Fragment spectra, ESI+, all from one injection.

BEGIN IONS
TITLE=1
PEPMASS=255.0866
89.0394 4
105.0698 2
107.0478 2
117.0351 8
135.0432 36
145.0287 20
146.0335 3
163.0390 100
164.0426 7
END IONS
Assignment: [M+H]+ of C12H14O6; best candidate, uncertain: O=C(C=Cc1ccc(O)c(O)c1)OCC(O)CO. Likely class: Cinnamic acids and derivatives. Estimated probability 0.60. tR 2.9 min.
Candidates for C12H14O6 [M+H]+, with the chance of each: O=C(C=Cc1ccc(O)c(O)c1)OCC(O)CO 60%; O=C(C=Cc1ccc(O)c(O)c1)OC(CO)CO 13%; not listed 27%
Peaks: 89.0394: C7H5+; 135.0432: C8H7O2+; 145.0287: C9H5O2+; 163.0390: C9H7O3+

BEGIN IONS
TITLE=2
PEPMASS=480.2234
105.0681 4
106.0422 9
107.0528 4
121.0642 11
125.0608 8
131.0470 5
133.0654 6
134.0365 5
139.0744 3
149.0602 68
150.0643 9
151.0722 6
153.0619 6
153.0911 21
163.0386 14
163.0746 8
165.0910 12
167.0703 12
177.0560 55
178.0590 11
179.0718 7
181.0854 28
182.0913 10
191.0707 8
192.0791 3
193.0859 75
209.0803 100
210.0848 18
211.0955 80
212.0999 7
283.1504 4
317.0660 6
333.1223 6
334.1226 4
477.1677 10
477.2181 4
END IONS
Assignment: Likely formula C24H30O9 ([M+NH4]+, ion C24H34NO9+). Estimated probability 0.88. tR 3.7 min.
Peaks: 121.0642: C8H9O+; 133.0654: C9H9O+; 149.0602: C9H9O2+; 153.0911: C9H13O2+; 163.0386: C9H7O3+; 163.0746: C10H11O2+; 165.0910: C10H13O2+; 167.0703: C9H11O3+; 181.0854: C10H13O3+; 191.0707: C11H11O3+; 193.0859: C11H13O3+; 209.0803: C11H13O4+

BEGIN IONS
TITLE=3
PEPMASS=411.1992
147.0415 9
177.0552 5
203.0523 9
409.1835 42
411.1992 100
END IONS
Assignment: The ion is C19H32NaO8+. tR 3.3 min.

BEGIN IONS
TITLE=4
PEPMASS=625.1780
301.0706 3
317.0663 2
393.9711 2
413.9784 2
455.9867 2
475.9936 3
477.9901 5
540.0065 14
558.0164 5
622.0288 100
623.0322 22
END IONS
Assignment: The ion is C28H33O16+. Some main peaks are unassigned, so the spectrum may be mixed. tR 3.9 min.

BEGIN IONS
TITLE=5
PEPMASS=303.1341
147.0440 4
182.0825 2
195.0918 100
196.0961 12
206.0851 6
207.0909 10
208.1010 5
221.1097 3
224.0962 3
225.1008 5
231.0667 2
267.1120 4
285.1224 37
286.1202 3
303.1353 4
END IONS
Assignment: [M+H]+ of C16H18N2O4; best candidate, uncertain: Aspergillspin B, OCC(O)C(O)CC(O)c1nccc2c1[nH]c1ccccc12. Likely class: Harmala alkaloids. Estimated probability 0.63. tR 2.8 min.
Candidates for C16H18N2O4 [M+H]+, with the chance of each: Aspergillspin B, OCC(O)C(O)CC(O)c1nccc2c1[nH]c1ccccc12 63%; not listed 37%
Peaks: 147.0440: C9H7O2+; 195.0918: C13H11N2+; 207.0909: C14H11N2+; 303.1353: precursor

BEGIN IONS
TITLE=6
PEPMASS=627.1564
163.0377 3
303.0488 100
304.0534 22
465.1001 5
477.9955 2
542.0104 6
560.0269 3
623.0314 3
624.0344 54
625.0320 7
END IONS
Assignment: The ion is C27H31O17+. tR 3.0 min.

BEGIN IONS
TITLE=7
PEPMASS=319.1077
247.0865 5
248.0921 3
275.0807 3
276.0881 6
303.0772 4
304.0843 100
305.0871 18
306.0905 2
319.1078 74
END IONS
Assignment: Best ion formula, uncertain: C19H15N2O3+. Estimated probability 0.73. tR 3.2 min.
Peaks: 247.0865: C16H11N2O+; 303.0772: C18H11N2O3+; 304.0843: C18H12N2O3+•; 319.1078: precursor

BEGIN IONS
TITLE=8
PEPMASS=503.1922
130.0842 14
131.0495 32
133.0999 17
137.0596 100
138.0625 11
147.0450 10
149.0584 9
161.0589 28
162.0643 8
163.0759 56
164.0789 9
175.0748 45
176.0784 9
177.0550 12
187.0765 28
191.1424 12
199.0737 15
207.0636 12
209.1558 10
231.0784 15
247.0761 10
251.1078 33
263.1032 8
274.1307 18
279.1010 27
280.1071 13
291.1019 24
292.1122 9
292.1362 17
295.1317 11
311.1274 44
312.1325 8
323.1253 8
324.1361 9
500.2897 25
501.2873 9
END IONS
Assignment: Tentatively Dehydrodiconiferyl alcohol 4-O-beta-D-glucopyranoside, COc1cc(C2Oc3c(OC)cc(C=CCO)cc3C2CO)ccc1OC1OC(CO)C(O)C(O)C1O or a related isomer (C26H32O11, [M+H-H2O]+). Likely class: 2-arylbenzofuran flavonoids. Estimated probability 0.59. tR 3.6 min.
Candidates for C26H32O11 [M+H-H2O]+, with the chance of each: Dehydrodiconiferyl alcohol 4-O-beta-D-glucopyranoside, COc1cc(C2Oc3c(OC)cc(C=CCO)cc3C2CO)ccc1OC1OC(CO)C(O)C(O)C1O 59%; COc1cc(C2Oc3c(OC)cc(C=CCOC4OC(CO)C(O)C(O)C4O)cc3C2CO)ccc1O 4%; not listed 37%
Peaks: 131.0495: C9H7O+; 137.0596: C8H9O2+; 147.0450: C9H7O2+; 161.0589: C10H9O2+; 163.0759: C10H11O2+; 175.0748: C11H11O2+; 177.0550: C10H9O3+; 191.1424: C13H19O+; 247.0761: C17H11O2+; 279.1010: C18H15O3+; 291.1019: C19H15O3+; 311.1274: C19H19O4+

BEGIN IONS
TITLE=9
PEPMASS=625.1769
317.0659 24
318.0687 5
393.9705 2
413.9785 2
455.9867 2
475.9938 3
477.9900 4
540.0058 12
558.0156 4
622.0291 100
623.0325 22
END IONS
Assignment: The ion is C28H33O16+. Some main peaks are unassigned, so the spectrum may be mixed. tR 4.0 min.

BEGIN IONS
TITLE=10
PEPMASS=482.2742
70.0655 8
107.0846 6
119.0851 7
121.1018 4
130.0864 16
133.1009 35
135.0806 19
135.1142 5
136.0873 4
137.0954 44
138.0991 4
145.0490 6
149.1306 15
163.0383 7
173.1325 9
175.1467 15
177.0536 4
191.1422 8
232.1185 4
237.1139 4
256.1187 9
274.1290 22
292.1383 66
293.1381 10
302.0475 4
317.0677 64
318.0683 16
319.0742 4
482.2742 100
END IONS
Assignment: Best ion formula, uncertain: C25H40NO8+. Estimated probability 0.63. tR 3.9 min.
Peaks: 70.0655: C4H8N+; 119.0851: C9H11+; 121.1018: C9H13+; 130.0864: C6H12NO2+; 133.1009: C10H13+; 135.0806: C9H11O+; 137.0954: C9H13O+; 145.0490: C6H9O4+; 163.0383: C9H7O3+; 173.1325: C13H17+; 191.1422: C13H19O+; 232.1185: C10H18NO5+; 256.1187: C12H18NO5+; 274.1290: C12H20NO6+; 292.1383: C12H22NO7+; 293.1381: C16H21O5+; 482.2742: precursor

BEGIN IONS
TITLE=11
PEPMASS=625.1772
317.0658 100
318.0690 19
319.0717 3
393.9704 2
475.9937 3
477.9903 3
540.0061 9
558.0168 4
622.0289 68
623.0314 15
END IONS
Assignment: The ion is C28H33O16+. This scan alone may not settle the call. tR 4.0 min.

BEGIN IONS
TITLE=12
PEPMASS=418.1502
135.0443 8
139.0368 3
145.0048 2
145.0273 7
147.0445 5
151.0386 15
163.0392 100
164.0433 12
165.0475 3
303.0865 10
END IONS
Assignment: By mass alone: 151.0386 C8H7O3+. tR 2.8 min.

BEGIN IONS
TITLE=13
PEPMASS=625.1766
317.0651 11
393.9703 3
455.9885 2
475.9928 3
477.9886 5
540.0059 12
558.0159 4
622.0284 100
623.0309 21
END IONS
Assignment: The ion is C28H33O16+. Some main peaks are unassigned, so the spectrum may be mixed. tR 3.8 min.

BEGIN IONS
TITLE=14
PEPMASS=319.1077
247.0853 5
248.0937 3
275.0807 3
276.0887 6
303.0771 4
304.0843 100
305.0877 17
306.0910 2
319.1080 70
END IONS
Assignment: Best ion formula, uncertain: C19H15N2O3+. Estimated probability 0.73. tR 3.3 min.
Peaks: 303.0771: C18H11N2O3+; 304.0843: C18H12N2O3+•; 319.1080: precursor

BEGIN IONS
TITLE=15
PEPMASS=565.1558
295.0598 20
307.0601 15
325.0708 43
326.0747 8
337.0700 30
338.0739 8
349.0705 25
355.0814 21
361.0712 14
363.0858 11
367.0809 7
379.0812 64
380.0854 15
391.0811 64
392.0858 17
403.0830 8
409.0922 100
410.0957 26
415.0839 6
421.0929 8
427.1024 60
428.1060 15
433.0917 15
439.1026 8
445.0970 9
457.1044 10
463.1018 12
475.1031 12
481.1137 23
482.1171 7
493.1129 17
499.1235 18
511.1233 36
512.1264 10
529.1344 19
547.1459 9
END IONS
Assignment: The ion is C26H29O14+. tR 3.5 min.

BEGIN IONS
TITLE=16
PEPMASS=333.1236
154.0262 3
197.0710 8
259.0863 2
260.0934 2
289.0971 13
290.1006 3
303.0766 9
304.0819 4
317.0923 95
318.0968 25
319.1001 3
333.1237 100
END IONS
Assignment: Likely formula C20H16N2O3 ([M+H]+, ion C20H17N2O3+). Estimated probability 0.89. tR 3.7 min.
Peaks: 197.0710: C12H9N2O+; 289.0971: C18H13N2O2+; 303.0766: C18H11N2O3+; 317.0923: C19H13N2O3+; 333.1237: precursor

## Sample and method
Source given for the study: food metagenome
Instrument: maXis
Sample: material: Grain_mixtures_zoo_foods_other_plant; method: C18 RP-UHPLC, positive mode LC-MS/MS, Bruker maXis Impact; extract: ethanol; food description: timothy grass pellets 32
Dataset: GFOP - Food - Plate22 grain complex
Accession: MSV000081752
